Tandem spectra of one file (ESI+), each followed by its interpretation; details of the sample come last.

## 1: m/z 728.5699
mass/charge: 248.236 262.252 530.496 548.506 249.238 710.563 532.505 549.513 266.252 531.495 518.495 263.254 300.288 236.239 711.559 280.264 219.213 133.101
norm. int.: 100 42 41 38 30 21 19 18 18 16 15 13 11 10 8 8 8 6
Losses from the precursor: H2O to 710.563, C6H12O6 to 548.506. Likely formula C41H77NO9 ([M+H]+, ion C41H78NO9+). Class: Sphingolipids. Confidence 0.98. It comes off at 10.3 min.

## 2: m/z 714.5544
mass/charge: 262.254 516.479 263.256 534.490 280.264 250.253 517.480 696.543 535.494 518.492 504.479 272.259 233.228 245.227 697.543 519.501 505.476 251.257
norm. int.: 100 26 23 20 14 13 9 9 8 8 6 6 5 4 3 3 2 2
Losses from the precursor: C6H12O6 to 534.490. Tentatively the lipid HexCer 34:2;O3 (C40H75NO9, [M+H]+). Confidence 0.53. It comes off at 9.9 min.

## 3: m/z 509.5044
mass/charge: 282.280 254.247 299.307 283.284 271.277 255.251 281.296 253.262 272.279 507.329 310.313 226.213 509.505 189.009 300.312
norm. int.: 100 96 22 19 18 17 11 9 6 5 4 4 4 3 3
[M+H]+ of C32H64N2O2; a weak lead is N-[2-(tetradecanoylamino)ethyl]hexadecanamide, CCCCCCCCCCCCCCCC(=O)NCCNC(=O)CCCCCCCCCCCCC or something close to it. Confidence 0.50. It comes off at 11.2 min.
Structure candidates for C32H64N2O2 [M+H]+, most likely first: N-[2-(tetradecanoylamino)ethyl]hexadecanamide, CCCCCCCCCCCCCCCC(=O)NCCNC(=O)CCCCCCCCCCCCC (0.50) | other (0.50)

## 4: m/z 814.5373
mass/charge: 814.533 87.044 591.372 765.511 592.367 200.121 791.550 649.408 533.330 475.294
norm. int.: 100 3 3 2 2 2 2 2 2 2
Best ion formula, uncertain: C47H77NO8P+. A better scan would help confirm this. Confidence 0.82. It comes off at 10.6 min.

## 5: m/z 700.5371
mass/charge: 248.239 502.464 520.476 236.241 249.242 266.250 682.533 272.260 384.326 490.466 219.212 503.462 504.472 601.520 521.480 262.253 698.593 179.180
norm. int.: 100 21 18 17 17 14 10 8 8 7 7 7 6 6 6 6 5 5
Losses from the precursor: C6H12O6 to 520.476. Tentatively the lipid HexCer 33:2;O3 (C39H73NO9, [M+H]+). Confidence 0.59. It comes off at 9.8 min.

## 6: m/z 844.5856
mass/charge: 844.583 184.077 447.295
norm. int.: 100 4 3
Likely formula C49H82NO8P ([M+H]+, ion C49H83NO8P+). A better scan would help confirm this. Confidence 0.71. It comes off at 10.5 min.

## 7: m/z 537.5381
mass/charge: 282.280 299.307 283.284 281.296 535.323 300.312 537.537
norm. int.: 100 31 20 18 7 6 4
[M+H]+ of C34H68N2O2; a weak lead is N-[2-(hexadecanoylamino)ethyl]hexadecanamide, CCCCCCCCCCCCCCCC(=O)NCCNC(=O)CCCCCCCCCCCCCCC or something close to it. Class: Fatty Acyls. Confidence 0.68. It comes off at 12.0 min.
Structure candidates for C34H68N2O2 [M+H]+, most likely first: N-[2-(hexadecanoylamino)ethyl]hexadecanamide, CCCCCCCCCCCCCCCC(=O)NCCNC(=O)CCCCCCCCCCCCCCC (0.68) | other (0.32)

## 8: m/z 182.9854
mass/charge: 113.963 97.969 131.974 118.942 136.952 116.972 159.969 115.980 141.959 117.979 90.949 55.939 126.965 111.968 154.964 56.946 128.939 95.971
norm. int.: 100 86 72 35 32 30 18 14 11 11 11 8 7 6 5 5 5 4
Reads as inorganic or metal-containing ion. Confidence 0.80. It comes off at 13.5 min.

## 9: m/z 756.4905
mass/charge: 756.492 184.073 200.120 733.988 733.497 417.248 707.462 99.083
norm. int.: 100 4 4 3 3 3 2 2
Best ion formula, uncertain: C44H71NO7P+. A better scan would help confirm this. It comes off at 10.3 min.

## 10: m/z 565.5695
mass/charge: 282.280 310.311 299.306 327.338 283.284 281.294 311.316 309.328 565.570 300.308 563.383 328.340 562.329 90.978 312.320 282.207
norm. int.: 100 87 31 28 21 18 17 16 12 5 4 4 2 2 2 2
[M+H]+ of C36H72N2O2; a weak lead is N-[2-(hexadecanoylamino)ethyl]octadecanamide, CCCCCCCCCCCCCCCCCC(=O)NCCNC(=O)CCCCCCCCCCCCCCC or something close to it. Class: Fatty Acyls. Confidence 0.64. It comes off at 13.1 min.
Structure candidates for C36H72N2O2 [M+H]+, most likely first: N-[2-(hexadecanoylamino)ethyl]octadecanamide, CCCCCCCCCCCCCCCCCC(=O)NCCNC(=O)CCCCCCCCCCCCCCC (0.64) | other (0.36)

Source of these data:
Source given for the study: food metagenome
Acquired on: maXis
Setting: solid material, frozen
Material: Date
Food category: food_source_plant
Method: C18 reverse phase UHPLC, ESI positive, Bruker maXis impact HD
Extract: ethanol-water (19:1)
Title: GFOP - Food - Beverage - Data set 1
Repository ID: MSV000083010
